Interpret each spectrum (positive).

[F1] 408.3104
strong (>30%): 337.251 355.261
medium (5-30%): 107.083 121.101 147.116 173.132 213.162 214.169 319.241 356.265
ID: Ion formula C24H42NO4+; adduct and structure open. This scan alone may not settle the call. RT = 3.3 min

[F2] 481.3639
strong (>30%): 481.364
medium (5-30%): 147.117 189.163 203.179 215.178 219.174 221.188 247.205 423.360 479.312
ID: Ion C30H50NaO3+, likely [M+Na]+ of C30H50O3; structure open. This scan alone may not settle the call. RT = 4.6 min.
Peaks: m/z 481.364 C30H50NaO3+ precursor | m/z 247.205 C17H27O+ | m/z 221.188 C13H26NaO+ | m/z 219.174 C15H23O+ | m/z 215.178 C16H23+ | m/z 203.179 C15H23+ | m/z 189.163 C14H21+ | m/z 147.117 C11H15+

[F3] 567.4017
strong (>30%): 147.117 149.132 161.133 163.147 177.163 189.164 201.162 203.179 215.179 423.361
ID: Tentative composition C36H55O5+. RT = 5.2 min.
Peaks: m/z 423.361 C30H47O+ | m/z 215.179 C16H23+ | m/z 203.179 C15H23+ | m/z 201.162 C15H21+ | m/z 189.164 C14H21+ | m/z 177.163 C13H21+ | m/z 163.147 C12H19+ | m/z 161.133 C12H17+ | m/z 149.132 C11H17+ | m/z 147.117 C11H15+

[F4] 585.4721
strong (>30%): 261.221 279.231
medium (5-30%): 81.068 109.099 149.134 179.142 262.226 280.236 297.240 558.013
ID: Tentative composition C34H65O7+. RT = 4.7 min.
Peaks: m/z 297.240 C18H33O3+ | m/z 279.231 C18H31O2+ | m/z 261.221 C18H29O+ | m/z 179.142 C12H19O+

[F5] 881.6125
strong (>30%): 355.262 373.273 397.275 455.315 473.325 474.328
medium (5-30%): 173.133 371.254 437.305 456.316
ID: Fragments with one fitting formula: 173.133 C13H17+. RT = 2.6 min

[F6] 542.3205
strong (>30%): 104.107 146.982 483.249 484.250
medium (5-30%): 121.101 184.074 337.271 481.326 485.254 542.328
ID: Tentatively the lipid LPC 18:2 (C26H50NO7P, [M+Na]+). RT = 3.4 min.
Peaks: m/z 483.249 C23H41NaO7P+ loss of C3H9N | m/z 337.271 C19H38NaO3+ | m/z 146.982 C2H5NaO4P+ | m/z 121.101 C9H13+ | m/z 104.107 C5H14NO+

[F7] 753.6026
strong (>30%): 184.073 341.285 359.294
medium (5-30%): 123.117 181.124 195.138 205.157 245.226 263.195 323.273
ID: Fragments with one fitting formula: 123.117 C9H15+. RT = 4.2 min

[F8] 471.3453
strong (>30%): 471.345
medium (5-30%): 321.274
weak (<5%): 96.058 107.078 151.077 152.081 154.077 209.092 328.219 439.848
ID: Fragments with one fitting formula: 152.081 C7H10N3O+. RT = 5.2 min

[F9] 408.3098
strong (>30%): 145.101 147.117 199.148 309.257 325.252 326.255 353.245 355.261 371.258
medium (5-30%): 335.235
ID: [M+NH4]+ of C24H38O4; probably 12-Ketolithocholic acid, CC(CCC(=O)O)C1CCC2C3CCC4CC(O)CCC4(C)C3CC(=O)C12C or a near isomer. Likely class: Steroids and steroid derivatives. RT = 3.0 min.
Peaks: m/z 355.261 C24H35O2+ loss of 2 H2O + NH3 | m/z 325.252 C23H33O+ loss of CH9NO3 | m/z 309.257 C23H33+ loss of CH9NO4 | m/z 199.148 C15H19+ | m/z 147.117 C11H15+ | m/z 145.101 C11H13+
Possible structures for C24H38O4 [M+NH4]+ (probability): 40% 12-Ketolithocholic acid, CC(CCC(=O)O)C1CCC2C3CCC4CC(O)CCC4(C)C3CC(=O)C12C | 8% 7alpha-hydroxy-3-oxo-5beta-cholan-24-oate, CC(CCC(=O)O)C1CCC2C3C(O)CC4CC(=O)CCC4(C)C3CCC12C | 5% 7beta-Hydroxy-12-oxo-5beta-cholan-24-oic Acid, CC(CCC(=O)O)C1CCC2C3C(O)CC4CCCCC4(C)C3CC(=O)C12C | 3% CC(CCC(=O)O)C1CCC2C3CC(=O)C4CC(O)CCC4(C)C3CCC12C | 44% not listed

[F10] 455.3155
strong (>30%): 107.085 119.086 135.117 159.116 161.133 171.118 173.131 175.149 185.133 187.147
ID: Ion formula C29H43O4+; adduct and structure open. RT = 2.6 min.
Peaks: m/z 187.147 C14H19+ | m/z 185.133 C14H17+ | m/z 159.116 C12H15+ | m/z 135.117 C10H15+ | m/z 119.086 C9H11+ | m/z 107.085 C8H11+

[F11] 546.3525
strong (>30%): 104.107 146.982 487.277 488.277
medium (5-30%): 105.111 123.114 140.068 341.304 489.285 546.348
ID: Tentatively the lipid LPC 18:0 (C26H54NO7P, [M+Na]+). RT = 4.3 min.
Peaks: m/z 546.348 C26H54NNaO7P+ precursor | m/z 488.277 C22H44NNaO7P+ loss of C4H10 | m/z 487.277 C23H45NaO7P+ loss of C3H9N | m/z 341.304 C21H41O3+ | m/z 146.982 C2H5NaO4P+ | m/z 140.068 C5H11NNaO2+ | m/z 104.107 C5H14NO+

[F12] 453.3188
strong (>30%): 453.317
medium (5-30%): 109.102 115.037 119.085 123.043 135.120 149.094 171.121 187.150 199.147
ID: Fragments with one fitting formula: 119.085 C9H11+. RT = 4.0 min

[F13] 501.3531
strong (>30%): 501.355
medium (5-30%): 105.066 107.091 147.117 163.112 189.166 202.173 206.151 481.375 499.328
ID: Tentative composition C29H50NaO5+. Another ion of the same compound would help confirm this. RT = 4.6 min

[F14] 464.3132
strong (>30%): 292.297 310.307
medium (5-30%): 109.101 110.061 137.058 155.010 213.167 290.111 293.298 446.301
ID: Ion formula C23H47NO6P+; adduct and structure open. RT = 3.9 min

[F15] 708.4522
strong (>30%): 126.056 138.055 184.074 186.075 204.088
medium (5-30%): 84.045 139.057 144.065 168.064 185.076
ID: Fragments with one fitting formula: 144.065 C6H10NO3+, 138.055 C7H8NO2+, 84.045 C4H6NO+. RT = 4.7 min

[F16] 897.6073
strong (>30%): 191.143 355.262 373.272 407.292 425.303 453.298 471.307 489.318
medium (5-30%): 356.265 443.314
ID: Not annotated. RT = 2.5 min

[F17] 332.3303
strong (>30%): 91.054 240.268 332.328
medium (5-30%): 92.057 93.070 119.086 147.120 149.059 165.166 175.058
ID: Formula candidates: C23H42N+, score 0.74. Under C23H42N+: assigned ions: 240.268 C16H34N+, 119.086 C9H11+, 93.070 C7H9+, 91.054 C7H7+. RT = 4.8 min

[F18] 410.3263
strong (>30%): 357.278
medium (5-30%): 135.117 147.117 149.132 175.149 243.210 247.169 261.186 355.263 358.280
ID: [M+NH4]+ of C24H40O4; probably Deoxycholic acid, CC(CCC(=O)O)C1CCC2C3CCC4CC(O)CCC4(C)C3CC(O)C12C or a near isomer. Likely class: Steroids and steroid derivatives. RT = 3.2 min.
Peaks: m/z 357.278 C24H37O2+ loss of 2 H2O + NH3 | m/z 175.149 C13H19+ | m/z 149.132 C11H17+ | m/z 147.117 C11H15+ | m/z 135.117 C10H15+
Possible structures for C24H40O4 [M+NH4]+ (probability): 40% Deoxycholic acid, CC(CCC(=O)O)C1CCC2C3CCC4CC(O)CCC4(C)C3CC(O)C12C | 8% Hyodeoxycholic acid, CC(CCC(=O)O)C1CCC2C3CC(O)C4CC(O)CCC4(C)C3CCC12C | 8% ChenoDeoxyCholic acid, CC(CCC(=O)O)C1CCC2C3C(O)CC4CC(O)CCC4(C)C3CCC12C | 4% CC(CCC(=O)O)C1CCC2C3CCC4CC(O)CCC4(C)C3C(O)CC12C | 4% 11beta,12beta-Dihydroxy-5beta-cholan-24-oic Acid, CC(CCC(=O)O)C1CCC2C3CCC4CCCCC4(C)C3C(O)C(O)C12C | 36% not listed

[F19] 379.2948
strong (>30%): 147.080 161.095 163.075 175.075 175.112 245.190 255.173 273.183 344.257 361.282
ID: Tentative composition C22H39N2O3+. RT = 2.5 min.
Peaks: m/z 344.257 C22H34NO2+ loss of H2O + NH3 | m/z 245.190 C17H25O+ | m/z 175.112 C12H15O+ | m/z 175.075 C11H11O2+ | m/z 163.075 C10H11O2+ | m/z 161.095 C11H13O+ | m/z 147.080 C10H11O+

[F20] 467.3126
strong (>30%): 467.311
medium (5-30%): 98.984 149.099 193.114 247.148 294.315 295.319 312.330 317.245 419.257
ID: Tentative composition C28H44NaO4+. Another ion of the same compound would help confirm this. RT = 4.4 min

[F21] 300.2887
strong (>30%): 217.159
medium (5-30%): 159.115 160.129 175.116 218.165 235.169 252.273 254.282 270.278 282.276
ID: Tentative composition C18H38NO2+. Much of the strong signal is not assigned to this ion. RT = 4.0 min

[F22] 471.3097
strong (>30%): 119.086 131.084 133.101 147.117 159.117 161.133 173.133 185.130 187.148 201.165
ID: Ion C29H43O5+, likely [M+H]+ of C29H42O5; structure open. RT = 2.5 min.
Peaks: m/z 201.165 C15H21+ | m/z 187.148 C14H19+ | m/z 173.133 C13H17+ | m/z 161.133 C12H17+ | m/z 159.117 C12H15+ | m/z 147.117 C11H15+ | m/z 133.101 C10H13+ | m/z 131.084 C10H11+ | m/z 119.086 C9H11+

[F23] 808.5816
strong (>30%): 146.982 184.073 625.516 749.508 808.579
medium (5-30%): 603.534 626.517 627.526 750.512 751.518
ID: Ion formula C44H84NNaO8P+; adduct and structure open. Likely class: Glycerophospholipids. RT = 5.7 min.
Peaks: m/z 808.579 C44H84NNaO8P+ precursor | m/z 749.508 C41H75NaO8P+ loss of C3H9N | m/z 146.982 C2H5NaO4P+

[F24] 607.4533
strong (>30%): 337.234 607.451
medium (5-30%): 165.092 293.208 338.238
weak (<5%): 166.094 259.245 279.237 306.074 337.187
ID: Tentative composition C34H64NaO7+. RT = 4.7 min.
Peaks: m/z 607.451 C34H64NaO7+ precursor | m/z 337.234 C18H34NaO4+ | m/z 293.208 C16H30NaO3+

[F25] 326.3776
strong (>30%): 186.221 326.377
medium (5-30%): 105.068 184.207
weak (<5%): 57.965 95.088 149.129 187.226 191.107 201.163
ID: [M]+ of C22H48N; probably Didecyl-dimethylammonium, CCCCCCCCCC[N+](C)(C)CCCCCCCCCC or a near isomer. RT = 5.6 min.
Peaks: m/z 326.377 C22H48N+ precursor | m/z 186.221 C12H28N+
Possible structures for C22H48N [M]+ (probability): 34% Didecyl-dimethylammonium, CCCCCCCCCC[N+](C)(C)CCCCCCCCCC | 66% not listed

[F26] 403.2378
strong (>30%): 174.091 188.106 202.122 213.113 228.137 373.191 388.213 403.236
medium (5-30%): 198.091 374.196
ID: No confident match or formula. RT = 5.0 min

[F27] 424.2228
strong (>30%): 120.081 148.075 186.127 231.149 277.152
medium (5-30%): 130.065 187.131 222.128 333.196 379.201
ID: Ion C24H30N3O4+, likely [M+H]+ of C24H29N3O4; structure open. Likely class: Carboxylic acids and derivatives. RT = 2.8 min.
Peaks: m/z 379.201 C23H27N2O3+ loss of CH3NO | m/z 333.196 C22H25N2O+ loss of C2H5NO3 | m/z 231.149 C14H19N2O+ | m/z 222.128 C16H16N+ | m/z 186.127 C13H16N+ | m/z 148.075 C9H10NO+ | m/z 130.065 C9H8N+ | m/z 120.081 C8H10N+

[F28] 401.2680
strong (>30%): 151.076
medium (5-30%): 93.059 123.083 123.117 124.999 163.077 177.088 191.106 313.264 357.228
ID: Tentative composition C25H37O4+. RT = 4.4 min.
Peaks: m/z 191.106 C12H15O2+ | m/z 151.076 C9H11O2+ | m/z 123.117 C9H15+
Possible structures for C25H36O4 [M+H]+ (probability): 34% 11'-carboxy-gamma-tocotrienol, CC(=CCCC1(C)CCc2cc(O)c(C)c(C)c2O1)CCC=C(C)CCC(=O)O | 4% CCOC(=O)C(=CCCC(C)=CCc1cc(OC)ccc1OC)CCC=C(C)C | 62% not listed

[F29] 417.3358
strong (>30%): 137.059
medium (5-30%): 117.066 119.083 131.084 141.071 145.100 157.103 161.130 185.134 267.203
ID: Tentative composition C27H45O3+. Much of the strong signal is not assigned to this ion. RT = 4.8 min

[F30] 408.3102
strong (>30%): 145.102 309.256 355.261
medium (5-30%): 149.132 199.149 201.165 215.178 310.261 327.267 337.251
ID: [M+NH4]+ of C24H38O4; best candidate, uncertain: 12-Ketolithocholic acid, CC(CCC(=O)O)C1CCC2C3CCC4CC(O)CCC4(C)C3CC(=O)C12C. RT = 3.0 min.
Peaks: m/z 355.261 C24H35O2+ loss of 2 H2O + NH3 | m/z 337.251 C24H33O+ loss of H9NO3 | m/z 327.267 C23H35O+ loss of CH7NO3 | m/z 309.256 C23H33+ loss of CH9NO4 | m/z 199.149 C15H19+ | m/z 149.132 C11H17+ | m/z 145.102 C11H13+
Possible structures for C24H38O4 [M+NH4]+ (probability): 55% 12-Ketolithocholic acid, CC(CCC(=O)O)C1CCC2C3CCC4CC(O)CCC4(C)C3CC(=O)C12C | 7% 7beta-Hydroxy-12-oxo-5beta-cholan-24-oic Acid, CC(CCC(=O)O)C1CCC2C3C(O)CC4CCCCC4(C)C3CC(=O)C12C | 6% 3a,7k-chenodeoxy-cholic-acid, CC(CCC(=O)O)C1CCC2C3C(=O)CC4CC(O)CCC4(C)C3CCC12C | 32% not listed

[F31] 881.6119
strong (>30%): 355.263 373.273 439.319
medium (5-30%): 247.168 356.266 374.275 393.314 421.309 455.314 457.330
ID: No confident match or formula. RT = 2.6 min

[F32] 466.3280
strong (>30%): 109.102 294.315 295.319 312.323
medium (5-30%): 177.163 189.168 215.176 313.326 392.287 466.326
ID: Likely the lipid LPE O-18:1 (C23H48NO6P, [M+H]+). RT = 4.5 min

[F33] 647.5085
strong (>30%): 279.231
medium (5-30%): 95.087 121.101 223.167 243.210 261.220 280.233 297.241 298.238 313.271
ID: Tentative composition C36H71O9+. RT = 3.1 min.
Peaks: m/z 297.241 C18H33O3+ | m/z 279.231 C18H31O2+ | m/z 261.220 C18H29O+ | m/z 243.210 C18H27+ | m/z 121.101 C9H13+
Possible structures for C36H70O9 [M+H]+ (probability): 16% O=C(O)CCCCCCCC(O)C(O)CCCCCCCCOC(=O)CCCCCCCC(O)C(O)CCCCCCCCO | 84% not listed

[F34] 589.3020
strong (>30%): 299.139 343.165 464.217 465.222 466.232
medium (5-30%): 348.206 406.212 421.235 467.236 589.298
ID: Ion C33H41N4O6+, likely [M+H]+ of C33H40N4O6; structure open. RT = 2.4 min.
Peaks: m/z 589.298 C33H41N4O6+ precursor | m/z 466.232 C26H32N3O5+ | m/z 464.217 C26H30N3O5+ | m/z 406.212 C24H28N3O3+ | m/z 348.206 C22H26N3O+ | m/z 343.165 C19H23N2O4+ | m/z 299.139 C17H19N2O3+
Possible structures for C33H40N4O6 [M+H]+ (probability): 13% CC=C1C(=CC2=NC(=Cc3[nH]c(CC4NC(=O)C(CC)=C4C)c(C)c3CCC(=O)O)C(CCC(=O)O)=C2C)NC(=O)C1C (in silico) | 87% not listed

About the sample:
Species: Mus musculus
Mass spectrometer: impact
Study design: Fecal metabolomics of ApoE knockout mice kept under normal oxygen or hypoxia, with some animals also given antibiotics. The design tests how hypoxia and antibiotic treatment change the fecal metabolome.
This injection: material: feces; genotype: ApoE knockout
Data set: ApoE-Knockout Mice Hypoxia Antibiotics
